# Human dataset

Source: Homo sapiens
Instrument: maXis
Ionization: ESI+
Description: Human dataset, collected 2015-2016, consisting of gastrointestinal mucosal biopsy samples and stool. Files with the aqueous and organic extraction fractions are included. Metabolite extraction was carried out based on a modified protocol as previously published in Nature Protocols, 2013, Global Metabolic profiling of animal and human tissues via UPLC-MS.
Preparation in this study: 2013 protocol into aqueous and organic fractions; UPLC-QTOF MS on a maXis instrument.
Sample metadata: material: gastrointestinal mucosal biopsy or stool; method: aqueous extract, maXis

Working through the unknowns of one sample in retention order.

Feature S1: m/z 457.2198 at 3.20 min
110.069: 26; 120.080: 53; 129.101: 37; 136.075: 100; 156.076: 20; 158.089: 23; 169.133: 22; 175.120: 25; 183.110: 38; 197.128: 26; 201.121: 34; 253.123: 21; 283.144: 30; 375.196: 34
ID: No annotation.

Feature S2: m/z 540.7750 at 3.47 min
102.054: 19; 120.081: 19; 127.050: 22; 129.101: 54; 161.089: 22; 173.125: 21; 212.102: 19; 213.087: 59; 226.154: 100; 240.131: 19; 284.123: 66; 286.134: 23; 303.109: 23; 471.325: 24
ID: Fragments with one fitting formula: 102.054 C4H8NO2+.

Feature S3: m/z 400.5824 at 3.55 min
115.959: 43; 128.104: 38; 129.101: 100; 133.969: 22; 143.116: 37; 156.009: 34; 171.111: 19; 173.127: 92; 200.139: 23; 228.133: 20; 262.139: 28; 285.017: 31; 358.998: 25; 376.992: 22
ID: No confident match or formula.

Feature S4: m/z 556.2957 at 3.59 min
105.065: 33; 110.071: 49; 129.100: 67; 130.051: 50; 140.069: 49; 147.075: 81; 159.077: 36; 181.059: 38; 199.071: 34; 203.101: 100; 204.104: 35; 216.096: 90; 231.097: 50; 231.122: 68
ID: Fragments with one fitting formula: 147.075 C5H11N2O3+, 105.065 C3H9N2O2+.

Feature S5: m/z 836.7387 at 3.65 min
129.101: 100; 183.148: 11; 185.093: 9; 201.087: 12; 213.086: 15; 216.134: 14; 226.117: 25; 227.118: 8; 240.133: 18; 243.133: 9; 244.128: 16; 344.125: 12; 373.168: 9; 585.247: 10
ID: Unassigned.

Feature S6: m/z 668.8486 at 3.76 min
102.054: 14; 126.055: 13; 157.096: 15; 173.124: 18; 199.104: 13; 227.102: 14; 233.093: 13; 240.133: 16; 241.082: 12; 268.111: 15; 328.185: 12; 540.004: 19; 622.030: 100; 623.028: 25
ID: Fragments with one fitting formula: 126.055 C6H8NO2+, 102.054 C4H8NO2+.

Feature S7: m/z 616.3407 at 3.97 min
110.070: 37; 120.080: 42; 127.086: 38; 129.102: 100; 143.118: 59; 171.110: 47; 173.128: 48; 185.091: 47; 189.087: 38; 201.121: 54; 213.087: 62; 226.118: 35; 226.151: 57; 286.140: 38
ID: Fragments with one fitting formula: 143.118 C7H15N2O+.

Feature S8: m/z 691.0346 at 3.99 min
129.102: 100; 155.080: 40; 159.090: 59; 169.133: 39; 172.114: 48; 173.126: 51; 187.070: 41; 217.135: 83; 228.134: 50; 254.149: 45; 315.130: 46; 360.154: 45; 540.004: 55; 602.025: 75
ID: No annotation.

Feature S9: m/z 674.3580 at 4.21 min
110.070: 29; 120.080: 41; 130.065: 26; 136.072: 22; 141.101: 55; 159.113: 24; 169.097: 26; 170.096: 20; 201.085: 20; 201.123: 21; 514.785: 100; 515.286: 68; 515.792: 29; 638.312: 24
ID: Fragments with one fitting formula: 170.096 C12H12N+, 130.065 C9H8N+.

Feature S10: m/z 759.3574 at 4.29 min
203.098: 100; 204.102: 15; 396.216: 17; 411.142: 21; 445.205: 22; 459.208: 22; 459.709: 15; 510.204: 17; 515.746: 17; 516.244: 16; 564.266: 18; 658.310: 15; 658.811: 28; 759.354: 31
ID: Ranked ion formulas (unconfirmed): C42H55N4O5S2+ (score 0.09, explains 81%).

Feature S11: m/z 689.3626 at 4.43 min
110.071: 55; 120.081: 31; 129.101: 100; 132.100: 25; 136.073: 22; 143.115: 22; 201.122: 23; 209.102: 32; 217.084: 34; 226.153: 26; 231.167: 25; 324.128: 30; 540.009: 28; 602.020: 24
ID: Unassigned.

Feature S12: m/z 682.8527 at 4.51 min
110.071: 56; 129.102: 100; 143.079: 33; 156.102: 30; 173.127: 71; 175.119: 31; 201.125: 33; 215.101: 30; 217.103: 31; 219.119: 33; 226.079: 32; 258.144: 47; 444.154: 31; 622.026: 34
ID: Fragments with one fitting formula: 156.102 C8H14NO2+.

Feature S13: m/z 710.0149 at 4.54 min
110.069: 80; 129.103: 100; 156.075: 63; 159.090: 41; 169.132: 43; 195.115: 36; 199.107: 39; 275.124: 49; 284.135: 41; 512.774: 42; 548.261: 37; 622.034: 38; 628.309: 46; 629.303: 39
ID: Unknown.

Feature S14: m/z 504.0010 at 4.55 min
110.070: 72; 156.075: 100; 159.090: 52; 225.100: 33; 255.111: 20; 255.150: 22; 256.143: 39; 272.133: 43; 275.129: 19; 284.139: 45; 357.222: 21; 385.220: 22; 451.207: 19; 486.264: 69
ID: Unassigned.

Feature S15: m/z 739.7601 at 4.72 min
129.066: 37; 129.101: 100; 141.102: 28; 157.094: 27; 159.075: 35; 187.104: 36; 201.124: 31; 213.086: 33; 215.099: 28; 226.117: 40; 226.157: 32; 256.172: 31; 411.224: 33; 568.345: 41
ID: Fragments with one fitting formula: 141.102 C7H13N2O+.

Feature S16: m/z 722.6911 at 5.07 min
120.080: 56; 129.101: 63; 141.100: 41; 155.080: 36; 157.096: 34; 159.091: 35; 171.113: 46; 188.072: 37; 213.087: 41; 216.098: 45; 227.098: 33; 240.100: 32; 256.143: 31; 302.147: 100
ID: Unknown.

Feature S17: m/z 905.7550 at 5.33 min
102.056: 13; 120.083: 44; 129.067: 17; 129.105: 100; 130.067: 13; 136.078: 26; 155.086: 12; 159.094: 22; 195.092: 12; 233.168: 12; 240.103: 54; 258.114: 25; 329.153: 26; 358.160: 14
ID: Fragments with one fitting formula: 155.086 C12H11+.

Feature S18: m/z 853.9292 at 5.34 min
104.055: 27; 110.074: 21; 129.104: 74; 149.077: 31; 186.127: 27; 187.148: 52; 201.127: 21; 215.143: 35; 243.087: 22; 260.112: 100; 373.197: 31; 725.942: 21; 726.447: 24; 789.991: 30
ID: No confident match or formula.

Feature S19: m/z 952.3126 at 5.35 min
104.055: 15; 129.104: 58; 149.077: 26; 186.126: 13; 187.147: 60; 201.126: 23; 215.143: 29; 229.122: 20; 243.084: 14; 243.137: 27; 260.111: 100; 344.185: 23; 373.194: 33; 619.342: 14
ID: No confident match or formula.

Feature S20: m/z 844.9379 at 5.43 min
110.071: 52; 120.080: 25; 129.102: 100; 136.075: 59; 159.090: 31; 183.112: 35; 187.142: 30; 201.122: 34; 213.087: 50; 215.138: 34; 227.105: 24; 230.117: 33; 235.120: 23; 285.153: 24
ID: Not annotated.

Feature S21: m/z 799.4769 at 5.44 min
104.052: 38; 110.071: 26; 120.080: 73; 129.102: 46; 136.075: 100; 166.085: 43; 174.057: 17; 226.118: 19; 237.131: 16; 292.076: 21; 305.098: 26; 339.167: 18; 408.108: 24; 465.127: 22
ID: Not annotated.

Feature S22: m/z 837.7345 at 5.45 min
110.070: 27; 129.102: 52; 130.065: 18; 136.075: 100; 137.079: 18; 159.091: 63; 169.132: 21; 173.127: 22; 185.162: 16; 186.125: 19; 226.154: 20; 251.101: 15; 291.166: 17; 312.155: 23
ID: Fragments with one fitting formula: 130.065 C9H8N+.

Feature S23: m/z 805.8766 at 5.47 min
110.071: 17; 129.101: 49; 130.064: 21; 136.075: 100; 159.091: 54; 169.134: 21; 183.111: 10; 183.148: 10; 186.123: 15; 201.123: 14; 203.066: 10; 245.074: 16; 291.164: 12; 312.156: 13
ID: No annotation.

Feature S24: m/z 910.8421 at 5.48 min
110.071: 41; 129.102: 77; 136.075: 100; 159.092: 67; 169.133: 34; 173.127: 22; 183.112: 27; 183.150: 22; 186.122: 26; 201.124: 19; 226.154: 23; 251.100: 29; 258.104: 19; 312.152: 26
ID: Unknown.

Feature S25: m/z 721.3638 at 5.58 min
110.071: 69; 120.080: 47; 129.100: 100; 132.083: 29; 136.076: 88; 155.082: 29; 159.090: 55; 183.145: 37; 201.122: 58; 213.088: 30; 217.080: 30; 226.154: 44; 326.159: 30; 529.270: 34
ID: No annotation.

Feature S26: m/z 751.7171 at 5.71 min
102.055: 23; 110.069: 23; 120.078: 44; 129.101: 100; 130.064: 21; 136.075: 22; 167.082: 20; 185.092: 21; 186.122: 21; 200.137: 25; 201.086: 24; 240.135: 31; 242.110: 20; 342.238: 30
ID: Fragments with one fitting formula: 102.055 C4H8NO2+.

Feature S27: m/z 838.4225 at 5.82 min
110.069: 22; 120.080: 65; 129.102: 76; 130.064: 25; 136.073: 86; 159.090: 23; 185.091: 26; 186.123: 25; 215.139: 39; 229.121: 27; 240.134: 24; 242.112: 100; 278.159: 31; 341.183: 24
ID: Unknown.

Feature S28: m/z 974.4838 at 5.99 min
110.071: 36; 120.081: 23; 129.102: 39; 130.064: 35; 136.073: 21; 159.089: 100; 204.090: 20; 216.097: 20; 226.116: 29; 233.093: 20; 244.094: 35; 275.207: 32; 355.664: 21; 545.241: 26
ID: Unknown.

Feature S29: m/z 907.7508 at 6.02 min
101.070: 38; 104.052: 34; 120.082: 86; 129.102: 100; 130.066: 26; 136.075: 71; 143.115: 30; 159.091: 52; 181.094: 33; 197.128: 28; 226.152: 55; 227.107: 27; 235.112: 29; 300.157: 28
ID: Fragments with one fitting formula: 101.070 C4H9N2O+.
